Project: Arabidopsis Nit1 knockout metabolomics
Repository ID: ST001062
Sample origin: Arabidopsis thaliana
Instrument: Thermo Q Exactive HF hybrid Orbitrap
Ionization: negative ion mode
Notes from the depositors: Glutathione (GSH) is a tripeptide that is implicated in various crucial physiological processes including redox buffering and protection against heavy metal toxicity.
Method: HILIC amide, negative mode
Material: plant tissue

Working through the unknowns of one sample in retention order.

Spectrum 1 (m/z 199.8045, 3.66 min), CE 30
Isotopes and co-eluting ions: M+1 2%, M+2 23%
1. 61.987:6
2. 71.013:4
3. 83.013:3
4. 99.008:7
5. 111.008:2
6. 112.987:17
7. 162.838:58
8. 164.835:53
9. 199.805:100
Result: Likely inorganic or metal-containing ion. Confidence 0.80.

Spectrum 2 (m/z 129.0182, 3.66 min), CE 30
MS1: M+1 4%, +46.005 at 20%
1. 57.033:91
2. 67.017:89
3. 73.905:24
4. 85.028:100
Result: Tentative composition C5H5O4-. A better scan would help confirm this. Confidence 0.82.
Peaks:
- 57.033 = C3H5O- (C2O3 lost)
- 67.017 = C4H3O- (CH2O3 lost)
- 85.028 = C4H5O2- (CO2 lost)

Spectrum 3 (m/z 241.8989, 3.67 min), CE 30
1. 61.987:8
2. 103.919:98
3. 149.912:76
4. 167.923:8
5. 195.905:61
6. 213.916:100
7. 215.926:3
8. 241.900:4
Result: Likely inorganic or metal-containing ion. Confidence 0.80.

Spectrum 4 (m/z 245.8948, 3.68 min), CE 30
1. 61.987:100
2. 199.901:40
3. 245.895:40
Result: Likely inorganic or metal-containing ion. A better scan would help confirm this. Confidence 0.78.

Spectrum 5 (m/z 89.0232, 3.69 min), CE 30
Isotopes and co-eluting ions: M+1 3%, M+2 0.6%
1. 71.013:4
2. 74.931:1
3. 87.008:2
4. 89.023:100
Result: Tentative composition C3H5O3-. Confidence 0.54.
Structure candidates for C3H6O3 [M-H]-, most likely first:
- Dihydroxyacetone, O=C(CO)CO: 0.09
- Lactic acid, CC(O)C(=O)O: 0.03
- other: 0.88
Peaks:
- 71.013 = C3H3O2- (H2O lost)
- 89.023 = C3H5O3- (precursor)

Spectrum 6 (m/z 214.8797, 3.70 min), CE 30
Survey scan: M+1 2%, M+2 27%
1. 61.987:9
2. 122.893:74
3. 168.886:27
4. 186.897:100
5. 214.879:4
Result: Likely inorganic or metal-containing ion. Confidence 0.80.

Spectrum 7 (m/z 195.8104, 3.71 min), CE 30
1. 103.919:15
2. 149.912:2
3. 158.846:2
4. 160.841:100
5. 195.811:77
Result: Likely inorganic or metal-containing ion. Confidence 0.80.

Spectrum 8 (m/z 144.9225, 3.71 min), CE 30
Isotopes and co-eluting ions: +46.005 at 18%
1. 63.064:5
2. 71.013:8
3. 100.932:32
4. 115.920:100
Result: Likely inorganic or metal-containing ion. Confidence 0.80.

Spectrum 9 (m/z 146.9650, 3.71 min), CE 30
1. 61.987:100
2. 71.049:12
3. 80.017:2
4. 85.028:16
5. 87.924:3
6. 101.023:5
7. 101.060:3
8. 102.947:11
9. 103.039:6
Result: Likely inorganic or metal-containing ion. A better scan would help confirm this. Confidence 0.65.

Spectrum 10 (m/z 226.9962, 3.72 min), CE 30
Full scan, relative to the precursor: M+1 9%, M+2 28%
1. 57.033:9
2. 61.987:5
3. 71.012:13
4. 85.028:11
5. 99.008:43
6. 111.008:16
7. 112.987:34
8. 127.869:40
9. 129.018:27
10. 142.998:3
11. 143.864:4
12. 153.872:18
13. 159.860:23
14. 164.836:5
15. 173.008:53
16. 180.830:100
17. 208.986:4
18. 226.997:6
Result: Tentative composition C6H8ClO7-. Confidence 0.79.
Structure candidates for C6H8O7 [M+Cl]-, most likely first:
- O=C1OC(C(O)CO)C2(O)OC12O: 0.13
- 5-[(1S)-1,2-dihydroxyethyl]-3,3-dihydroxyoxolane-2,4-dione, O=C1OC(C(O)CO)C(=O)C1(O)O: 0.12
- other: 0.75
Peaks:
- 57.033 = C3H5O-
- 71.012 = C3H3O2-
- 85.028 = C4H5O2-
- 99.008 = C4H3O3-
- 111.008 = C5H3O3-
- 112.987 = C4HO4-
- 129.018 = C5H5O4- (CH3ClO3 lost)
- 173.008 = C6H5O6- (H3ClO lost)
- 226.997 = C6H8ClO7- (precursor)

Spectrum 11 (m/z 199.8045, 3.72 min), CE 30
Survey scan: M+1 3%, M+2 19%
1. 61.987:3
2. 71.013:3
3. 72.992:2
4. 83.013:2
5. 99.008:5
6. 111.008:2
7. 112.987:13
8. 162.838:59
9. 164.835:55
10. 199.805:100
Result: Likely inorganic or metal-containing ion. Confidence 0.80.

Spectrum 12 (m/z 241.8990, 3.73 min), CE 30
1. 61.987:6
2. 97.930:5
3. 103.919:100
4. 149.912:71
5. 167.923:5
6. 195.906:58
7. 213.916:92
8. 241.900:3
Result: Likely inorganic or metal-containing ion. Confidence 0.80.

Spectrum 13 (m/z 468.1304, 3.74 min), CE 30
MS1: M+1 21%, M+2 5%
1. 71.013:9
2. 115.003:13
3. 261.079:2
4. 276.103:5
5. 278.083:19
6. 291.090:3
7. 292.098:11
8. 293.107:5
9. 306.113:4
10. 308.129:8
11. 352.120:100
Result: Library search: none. Candidate ion formulas, none certain: C21H26NO9S- 0.23.

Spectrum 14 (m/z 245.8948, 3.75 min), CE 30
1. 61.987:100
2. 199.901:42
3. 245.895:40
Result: Likely inorganic or metal-containing ion. A better scan would help confirm this. Confidence 0.78.

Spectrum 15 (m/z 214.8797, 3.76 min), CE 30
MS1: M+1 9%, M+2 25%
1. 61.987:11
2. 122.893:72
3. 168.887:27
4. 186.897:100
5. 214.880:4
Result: Likely inorganic or metal-containing ion. Confidence 0.80.

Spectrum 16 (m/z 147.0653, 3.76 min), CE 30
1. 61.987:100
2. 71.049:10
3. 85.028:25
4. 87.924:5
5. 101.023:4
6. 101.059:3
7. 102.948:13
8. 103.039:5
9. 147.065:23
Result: The ion is C6H11O4-. Much of the strong signal is not assigned to this ion. The spectrum may be mixed.

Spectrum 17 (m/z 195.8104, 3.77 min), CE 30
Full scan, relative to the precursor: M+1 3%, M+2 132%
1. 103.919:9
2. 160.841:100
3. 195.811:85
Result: Likely inorganic or metal-containing ion. Confidence 0.80.

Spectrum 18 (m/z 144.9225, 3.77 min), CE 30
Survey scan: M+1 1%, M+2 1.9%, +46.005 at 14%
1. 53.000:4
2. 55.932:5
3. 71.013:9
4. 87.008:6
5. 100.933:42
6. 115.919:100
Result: Likely inorganic or metal-containing ion. Confidence 0.80.

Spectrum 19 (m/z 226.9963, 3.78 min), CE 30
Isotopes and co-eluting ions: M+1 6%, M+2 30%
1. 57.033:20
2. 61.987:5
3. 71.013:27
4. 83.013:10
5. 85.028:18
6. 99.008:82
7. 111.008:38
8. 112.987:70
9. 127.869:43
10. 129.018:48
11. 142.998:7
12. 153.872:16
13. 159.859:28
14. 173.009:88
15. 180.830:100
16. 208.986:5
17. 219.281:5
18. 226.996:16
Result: Tentative composition C6H8ClO7-. Confidence 0.79.
Structure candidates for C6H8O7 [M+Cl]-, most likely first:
- O=C1OC(C(O)CO)C2(O)OC12O: 0.13
- 5-[(1S)-1,2-dihydroxyethyl]-3,3-dihydroxyoxolane-2,4-dione, O=C1OC(C(O)CO)C(=O)C1(O)O: 0.12
- other: 0.75
Peaks:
- 57.033 = C3H5O-
- 71.013 = C3H3O2-
- 83.013 = C4H3O2-
- 85.028 = C4H5O2-
- 99.008 = C4H3O3-
- 111.008 = C5H3O3-
- 112.987 = C4HO4-
- 129.018 = C5H5O4- (CH3ClO3 lost)
- 142.998 = C5H3O5- (CH5ClO2 lost)
- 173.009 = C6H5O6- (H3ClO lost)
- 208.986 = C6H6ClO6- (H2O lost)
- 226.996 = C6H8ClO7- (precursor)

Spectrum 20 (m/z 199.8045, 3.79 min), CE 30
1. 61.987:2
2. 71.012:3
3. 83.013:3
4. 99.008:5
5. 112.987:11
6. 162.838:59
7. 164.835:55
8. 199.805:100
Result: Likely inorganic or metal-containing ion. Confidence 0.80.

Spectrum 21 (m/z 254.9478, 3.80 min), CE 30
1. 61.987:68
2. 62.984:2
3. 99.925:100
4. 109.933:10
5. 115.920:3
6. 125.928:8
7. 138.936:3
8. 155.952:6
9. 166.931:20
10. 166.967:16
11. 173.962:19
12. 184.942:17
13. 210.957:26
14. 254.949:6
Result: Likely inorganic or metal-containing ion. Confidence 0.80.

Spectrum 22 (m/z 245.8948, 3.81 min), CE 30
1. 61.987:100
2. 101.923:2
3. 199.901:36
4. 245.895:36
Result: Likely inorganic or metal-containing ion. Confidence 0.80.

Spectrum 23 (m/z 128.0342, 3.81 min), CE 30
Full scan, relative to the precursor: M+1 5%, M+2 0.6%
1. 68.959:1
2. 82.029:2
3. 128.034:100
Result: The ion is C5H6NO3-. A better scan would help confirm this. Confidence 0.96.
Peaks:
- 82.029 = C4H4NO- (CH2O2 lost)
- 128.034 = C5H6NO3- (precursor)

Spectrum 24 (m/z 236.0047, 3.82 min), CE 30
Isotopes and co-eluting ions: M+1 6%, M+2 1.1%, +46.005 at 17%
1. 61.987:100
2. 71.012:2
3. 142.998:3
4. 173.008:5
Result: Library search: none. Candidate ion formulas, none certain: C6H6NO9- 0.70; C7H10NO4S2- 0.30.

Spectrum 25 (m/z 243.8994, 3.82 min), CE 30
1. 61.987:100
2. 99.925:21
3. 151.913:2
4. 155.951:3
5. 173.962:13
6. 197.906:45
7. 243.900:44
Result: Likely inorganic or metal-containing ion. A better scan would help confirm this. Confidence 0.78.
